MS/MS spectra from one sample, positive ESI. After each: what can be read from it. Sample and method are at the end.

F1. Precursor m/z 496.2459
strong (>30%): 70.0660 [C4H8N+] 72.0815 [C4H10N+] 84.0814 [C5H10N+] 86.0971 [C5H12N+] 112.1126 [C7H14N+] 425.1702 496.2442 [C27H34N3O6+ precursor]
medium (5-30%): 120.0812 [C8H10N+] 129.1025 [C6H13N2O+] 129.1391 [C7H17N2+]
Annotation: Likely formula C27H33N3O6 ([M+H]+, ion C27H34N3O6+). This scan alone may not settle the call. Confidence 0.85. Elutes at 2.5 min.

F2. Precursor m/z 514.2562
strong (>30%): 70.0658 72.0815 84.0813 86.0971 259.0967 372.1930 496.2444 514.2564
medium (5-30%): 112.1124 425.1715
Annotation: Fragments with one fitting formula: 112.1124 C7H14N+, 86.0971 C5H12N+, 84.0813 C5H10N+, 72.0815 C4H10N+, 70.0658 C4H8N+. Often a marker: 86.0971 (leucine or isoleucine immonium), 84.0813 (lysine or pipecolate immonium), 70.0658 (proline immonium); isomers are possible. Tentative formulas, best first: C27H36N3O7+ (score 0.21, explains 97%). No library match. Elutes at 2.4 min.

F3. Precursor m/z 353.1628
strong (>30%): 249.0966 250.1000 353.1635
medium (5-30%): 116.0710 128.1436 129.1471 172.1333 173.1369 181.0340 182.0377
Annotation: Fragments with one fitting formula: 128.1436 C8H18N+, 116.0710 C5H10NO2+. Formula: undetermined. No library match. Elutes at 2.2 min.

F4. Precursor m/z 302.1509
strong (>30%): 70.0658 [C4H8N+] 86.0970 [C5H12N+] 159.0918 [C10H11N2+] 285.1234 [C16H17N2O3+]
medium (5-30%): 114.0553 [C5H8NO2+] 116.0710 [C5H10NO2+] 132.0810 [C9H10N+] 143.1181 [C7H15N2O+] 144.0807 [C10H10N+] 170.0601 [C11H8NO+]
Annotation: [M+H]+ of C16H19N3O3; probably trp-pro, NC(Cc1c[nH]c2ccccc12)C(=O)N1CCCC1C(=O)O or a near isomer. Class: Carboxylic acids and derivatives. Confidence 0.79. Elutes at 2.4 min.
Candidates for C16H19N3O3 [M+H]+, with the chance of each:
  trp-pro, NC(Cc1c[nH]c2ccccc12)C(=O)N1CCCC1C(=O)O (79%)
  not listed (21%)

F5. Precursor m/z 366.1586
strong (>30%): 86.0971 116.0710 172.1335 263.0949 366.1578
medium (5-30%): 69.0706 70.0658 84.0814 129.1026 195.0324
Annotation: Fragments with one fitting formula: 129.1026 C6H13N2O+, 116.0710 C5H10NO2+, 86.0971 C5H12N+, 84.0814 C5H10N+, 70.0658 C4H8N+, 69.0706 C5H9+. Often a marker: 86.0971 (leucine or isoleucine immonium), 84.0814 (lysine or pipecolate immonium), 70.0658 (proline immonium); isomers are possible. Tentative formulas, best first: C15H28NO7S+ (score 0.43, explains 92%). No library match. Elutes at 2.4 min.

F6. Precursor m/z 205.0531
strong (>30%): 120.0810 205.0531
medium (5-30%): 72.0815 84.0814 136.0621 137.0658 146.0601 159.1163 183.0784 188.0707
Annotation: Formula: undetermined. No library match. Elutes at 2.3 min.

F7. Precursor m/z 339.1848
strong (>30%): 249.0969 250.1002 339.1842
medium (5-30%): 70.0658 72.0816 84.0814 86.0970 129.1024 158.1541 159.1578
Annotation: Fragments with one fitting formula: 129.1024 C6H13N2O+, 86.0970 C5H12N+, 84.0814 C5H10N+, 72.0816 C4H10N+, 70.0658 C4H8N+. Often a marker: 86.0970 (leucine or isoleucine immonium), 84.0814 (lysine or pipecolate immonium); isomers are possible. Formula: undetermined. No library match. Elutes at 2.4 min.

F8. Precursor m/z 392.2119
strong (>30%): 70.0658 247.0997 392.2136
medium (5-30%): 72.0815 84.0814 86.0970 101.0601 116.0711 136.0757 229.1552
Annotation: Fragments with one fitting formula: 116.0711 C5H10NO2+, 101.0601 C5H9O2+, 86.0970 C5H12N+, 84.0814 C5H10N+, 72.0815 C4H10N+, 70.0658 C4H8N+. Often a marker: 86.0970 (leucine or isoleucine immonium), 84.0814 (lysine or pipecolate immonium), 70.0658 (proline immonium); isomers are possible. Formula: undetermined. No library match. Elutes at 2.4 min.

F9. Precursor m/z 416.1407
strong (>30%): 247.0999 336.1841 [C18H27ClN3O+ (*OCCN(CC)CCCC(C)Nc1ccnc2cc(Cl)ccc12)]
medium (5-30%): 70.0658 [C4H8N+] 72.0815 [C4H10N+] 84.0814 [C5H10N+] 86.0971 [C5H12N+] 110.0717 [C5H8N3+] 129.1026 [C6H13N2O+] 158.1541 [C9H20NO+]
Annotation: Likely CCN(CCCC(C)Nc1ccnc2cc(Cl)ccc12)CCOS(=O)(=O)O (C18H26ClN3O4S, [M+H]+). Confidence 0.73. Elutes at 2.3 min.
Candidates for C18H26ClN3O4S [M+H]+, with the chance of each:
  CCN(CCCC(C)Nc1ccnc2cc(Cl)ccc12)CCOS(=O)(=O)O (73%)
  not listed (27%)

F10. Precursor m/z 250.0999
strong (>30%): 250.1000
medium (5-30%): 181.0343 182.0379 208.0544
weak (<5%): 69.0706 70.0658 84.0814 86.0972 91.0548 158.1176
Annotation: Precursor loses C3H6 to 208.0544, C5H8 to 182.0379. Fragments with one fitting formula: 91.0548 C7H7+, 86.0972 C5H12N+, 84.0814 C5H10N+, 70.0658 C4H8N+, 69.0706 C5H9+. Often a marker: 91.0548 (benzyl or tropylium), 86.0972 (leucine or isoleucine immonium), 84.0814 (lysine or pipecolate immonium); isomers are possible. Formula: undetermined. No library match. Elutes at 2.2 min.

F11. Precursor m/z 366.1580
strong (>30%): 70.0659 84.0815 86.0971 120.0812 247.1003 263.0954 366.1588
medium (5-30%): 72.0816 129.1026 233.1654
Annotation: Fragments with one fitting formula: 129.1026 C6H13N2O+, 120.0812 C8H10N+, 86.0971 C5H12N+, 84.0815 C5H10N+, 72.0816 C4H10N+, 70.0659 C4H8N+. Often a marker: 120.0812 (phenylalanine immonium), 86.0971 (leucine or isoleucine immonium), 84.0815 (lysine or pipecolate immonium); isomers are possible. Tentative formulas, best first: C18H25ClN3O3+ (score 0.23, explains 100%). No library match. Elutes at 2.1 min.

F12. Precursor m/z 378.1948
strong (>30%): 247.0998 [C14H16ClN2+ (*CCCC(C)Nc1ccnc2cc(Cl)ccc12)] 378.1955 [C20H29ClN3O2+ precursor]
medium (5-30%): 70.0658 [C4H8N+] 72.0821 84.0814 [C5H10N+] 86.0970 [C5H12N+] 87.0447 [C4H7O2+ (*CCOC(C)=O)] 129.1035 [C6H13N2O+] 179.0387 200.1650 [C11H22NO2+ (*C(C)CCCN(CC)CCOC(C)=O)]
Annotation: Likely CCN(CCCC(C)Nc1ccnc2cc(Cl)ccc12)CCOC(C)=O (C20H28ClN3O2, [M+H]+). Confidence 0.70. Elutes at 2.1 min.
Candidates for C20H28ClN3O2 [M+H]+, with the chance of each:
  CCN(CCCC(C)Nc1ccnc2cc(Cl)ccc12)CCOC(C)=O (70%)
  not listed (30%)

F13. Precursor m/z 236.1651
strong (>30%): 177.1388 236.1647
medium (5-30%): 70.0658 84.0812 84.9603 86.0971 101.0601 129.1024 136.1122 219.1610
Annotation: Composition C14H22NO2+; not identified further. Elutes at 2.3 min.

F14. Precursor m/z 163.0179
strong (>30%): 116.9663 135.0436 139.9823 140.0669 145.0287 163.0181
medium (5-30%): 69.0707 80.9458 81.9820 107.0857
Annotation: Formula: undetermined. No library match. Elutes at 2.2 min.

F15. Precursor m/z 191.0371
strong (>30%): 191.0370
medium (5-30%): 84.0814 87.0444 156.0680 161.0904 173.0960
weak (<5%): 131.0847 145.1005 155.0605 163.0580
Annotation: Best ion formula, uncertain: C10H8ClN2+. Elutes at 2.2 min.

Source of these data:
Source: Homo sapiens
Acquired on: Q Exactive
Extract: methanol-water (1:1)
Clinical group: rheumatoid arthritis
Material: feces
Method: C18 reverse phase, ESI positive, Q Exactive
Time: visit T1
Treatment: anti-inflammatory diet
Study: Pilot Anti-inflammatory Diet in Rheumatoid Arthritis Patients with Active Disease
